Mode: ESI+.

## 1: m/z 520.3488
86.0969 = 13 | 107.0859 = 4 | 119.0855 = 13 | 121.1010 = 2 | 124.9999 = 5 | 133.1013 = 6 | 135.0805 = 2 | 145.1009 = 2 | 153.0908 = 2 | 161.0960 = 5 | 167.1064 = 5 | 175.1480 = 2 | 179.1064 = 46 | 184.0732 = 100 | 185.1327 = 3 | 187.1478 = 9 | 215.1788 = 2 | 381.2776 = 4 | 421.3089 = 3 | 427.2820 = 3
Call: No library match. No confident formula. Low-mass fragments fit 133.1013 C10H13+, 119.0855 C9H11+, 86.0969 C5H12N+. RT 5.5 min.

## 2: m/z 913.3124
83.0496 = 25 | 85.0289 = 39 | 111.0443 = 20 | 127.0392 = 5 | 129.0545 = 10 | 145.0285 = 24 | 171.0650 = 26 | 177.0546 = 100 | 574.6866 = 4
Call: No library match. No confident formula. Low-mass fragments fit 129.0545 C6H9O3+, 111.0443 C6H7O2+, 85.0289 C4H5O2+, 83.0496 C5H7O+. RT 4.9 min.

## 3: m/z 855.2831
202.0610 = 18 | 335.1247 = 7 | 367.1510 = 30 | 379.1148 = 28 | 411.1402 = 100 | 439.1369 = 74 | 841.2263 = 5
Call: Best ion formula, uncertain: C44H48NaO16+. RT 5.0 min.
Peak formulas, by exact mass: 439.1369: C22H24NaO8+ | 379.1148: C20H20NaO6+ | 367.1510: C20H24NaO5+ | 335.1247: C19H20NaO4+ | 202.0610: C10H11NaO3+•

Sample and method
Organism or sample type: Stachytarpheta cayennensis
MS platform: Q Exactive
This injection: material: plant; method: C18 reverse phase, positive mode, Q Exactive; latitude and longitude as deposited: 21.62 N, 158.02 W; extract: methanol-water (4:1)
Study: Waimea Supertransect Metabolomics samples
